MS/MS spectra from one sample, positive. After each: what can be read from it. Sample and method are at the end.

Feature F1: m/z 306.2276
dominant [> 50 %]	59.050 [C3H7O+]
major [15–50 %]	164.071	207.138 [C13H19O2+ loss of C2H13NO3]	243.159 [C13H23O4+ loss of C2H9NO]
minor [4–15 %]	109.065 [C7H9O+]	125.096 [C8H13O+]	126.092 [C7H12NO+]	136.076 [C8H10NO+]	165.074	180.102
-> Tentative composition C15H32NO5+. A better scan would help confirm this. Retention 165 s.

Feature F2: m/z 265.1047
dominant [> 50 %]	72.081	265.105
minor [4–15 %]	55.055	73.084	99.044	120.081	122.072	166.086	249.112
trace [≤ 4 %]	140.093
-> Small ions: 122.072 C6H8N3+, 120.081 C8H10N+, 99.044 C5H7O2+, 72.081 C4H10N+, 55.055 C4H7+. Formula candidates: C10H13N6O3+, score 0.32. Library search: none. Retention 161 s.

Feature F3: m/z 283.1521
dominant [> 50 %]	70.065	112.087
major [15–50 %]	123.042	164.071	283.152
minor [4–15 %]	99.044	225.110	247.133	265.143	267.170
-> Small ions: 112.087 C5H10N3+, 99.044 C5H7O2+, 70.065 C4H8N+. No confident formula. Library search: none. Retention 165 s.

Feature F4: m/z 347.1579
dominant [> 50 %]	347.158 [precursor]
major [15–50 %]	204.063 [C9H11NNaO3+]	209.117 [C12H17O3+]	222.074 [C9H13NNaO4+]
minor [4–15 %]	72.081 [C4H10N+]	125.096 [C8H13O+]	137.060 [C8H9O2+]	148.073 [C7H11NNaO+]	265.144 [C15H21O4+ loss of CH3N2NaO]	295.191
-> Tentative composition C16H24N2NaO5+. This ion alone may not settle the call. Retention 165 s.

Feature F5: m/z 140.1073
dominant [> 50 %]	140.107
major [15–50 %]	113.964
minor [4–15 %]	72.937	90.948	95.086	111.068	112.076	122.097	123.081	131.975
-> Tentative composition C8H14NO+. Retention 167 s.

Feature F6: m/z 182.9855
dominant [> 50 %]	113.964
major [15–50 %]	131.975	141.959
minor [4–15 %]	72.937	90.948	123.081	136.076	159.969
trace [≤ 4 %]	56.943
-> Likely inorganic or metal-containing ion. Retention 165 s.

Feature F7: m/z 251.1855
dominant [> 50 %]	59.050 [C3H7O+]
major [15–50 %]	117.091 [C6H13O2+]
minor [4–15 %]	57.034 [C3H5O+]	87.044 [C4H7O2+]
trace [≤ 4 %]	60.053	165.139
-> [M+H]+ of C12H26O5; best candidate, uncertain: Tetrapropylene glycol, CC(O)COC(C)COC(C)COC(C)CO. Likely class: Organooxygen compounds. Retention 168 s.
Possible structures for C12H26O5 [M+H]+ (probability): Tetrapropylene glycol, CC(O)COC(C)COC(C)COC(C)CO: 0.51; CC(O)COCC(C)OC(C)COCC(C)O: 0.07; 1-[2-[2-(2-hydroxypropoxy)propoxy]propoxy]propan-2-ol, CC(O)COCC(C)OCC(C)OCC(C)O: 0.06; 3-[3-[3-(3-hydroxypropoxy)propoxy]propoxy]propan-1-ol, OCCCOCCCOCCCOCCCO: 0.04; none of these: 0.32

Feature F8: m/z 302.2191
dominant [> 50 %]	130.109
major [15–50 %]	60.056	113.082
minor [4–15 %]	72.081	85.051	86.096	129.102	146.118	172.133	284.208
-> Formula candidates: C13H28N5O3+, score 0.75. If right, neutral C13H27N5O3, [M+H]+. If C13H28N5O3+: main product ions: 284.208 C13H26N5O2+, 172.133 C9H18NO2+, 146.118 C7H16NO2+, 129.102 C6H13N2O+, 113.082 C4H9N4+, 86.096 C5H12N+, 72.081 C4H10N+. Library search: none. Retention 163 s.

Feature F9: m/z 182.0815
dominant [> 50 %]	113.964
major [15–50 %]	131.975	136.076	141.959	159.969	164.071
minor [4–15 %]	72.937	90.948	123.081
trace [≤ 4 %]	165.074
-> Tentative composition C9H12NO3+. Some main peaks are unassigned, so the spectrum may be mixed. Retention 163 s.

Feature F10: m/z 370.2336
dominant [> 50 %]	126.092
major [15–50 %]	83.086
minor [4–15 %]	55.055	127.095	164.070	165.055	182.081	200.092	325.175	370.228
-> Neutral losses: C2H7N to 325.175. Formula candidates: C18H32N3O5+, score 0.55. If right, neutral C18H31N3O5, [M+H]+. If C18H32N3O5+: main product ions: 325.175 C16H25N2O5+, 200.092 C9H14NO4+, 182.081 C9H12NO3+, 165.055 C9H9O3+, 164.070 C9H10NO2+, 126.092 C7H12NO+, 83.086 C6H11+, 55.055 C4H7+. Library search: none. Retention 165 s.

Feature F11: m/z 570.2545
dominant [> 50 %]	219.102 [C13H15O3+]
minor [4–15 %]	70.065	86.097	189.091 [C12H13O2+]	220.105
-> [M+NH4]+ of C27H36O12; a weak lead is 5'-Methoxyisolariciresinol 3alpha-O-beta-glucopyranoside, COc1cc2c(cc1O)C(c1cc(OC)c(O)c(OC)c1)C(COC1OC(CO)C(O)C(O)C1O)C(CO)C2 or something close to it. Likely class: Lignan glycosides. Retention 162 s.
Possible structures for C27H36O12 [M+NH4]+ (probability): 5'-Methoxyisolariciresinol 3alpha-O-beta-glucopyranoside, COc1cc2c(cc1O)C(c1cc(OC)c(O)c(OC)c1)C(COC1OC(CO)C(O)C(O)C1O)C(CO)C2: 0.17; Lyoniside, COc1cc(C2c3c(cc(OC)c(O)c3OC)CC(CO)C2COC2OCC(O)C(O)C2O)cc(OC)c1O: 0.13; none of these: 0.70

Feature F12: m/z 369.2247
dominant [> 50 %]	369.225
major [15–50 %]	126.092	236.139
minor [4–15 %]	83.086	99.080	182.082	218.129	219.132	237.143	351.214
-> Tentative composition C18H34NaO6+. A better scan would help confirm this. Retention 167 s.

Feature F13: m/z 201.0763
dominant [> 50 %]	141.055 [C7H9O3+ loss of C2H4O2]	169.050 [C8H9O4+ loss of CH4O]
major [15–50 %]	107.086	109.029 [C6H5O2+ loss of C3H8O3]	119.086	137.096	149.096	167.107
minor [4–15 %]	100.076	131.975
-> Tentative composition C9H13O5+. Retention 162 s.

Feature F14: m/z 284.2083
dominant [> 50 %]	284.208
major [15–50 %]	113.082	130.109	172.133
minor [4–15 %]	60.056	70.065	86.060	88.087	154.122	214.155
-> Small ions: 113.082 C4H9N4+, 88.087 C3H10N3+, 70.065 C4H8N+. Formula candidates: C13H26N5O2+, score 0.36. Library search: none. Retention 162 s.

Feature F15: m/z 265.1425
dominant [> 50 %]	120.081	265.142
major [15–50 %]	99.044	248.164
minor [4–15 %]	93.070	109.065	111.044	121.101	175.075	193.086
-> Small ions: 121.101 C9H13+, 120.081 C8H10N+, 111.044 C6H7O2+, 109.065 C7H9O+, 99.044 C5H7O2+, 93.070 C7H9+. No confident formula. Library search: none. Retention 166 s.
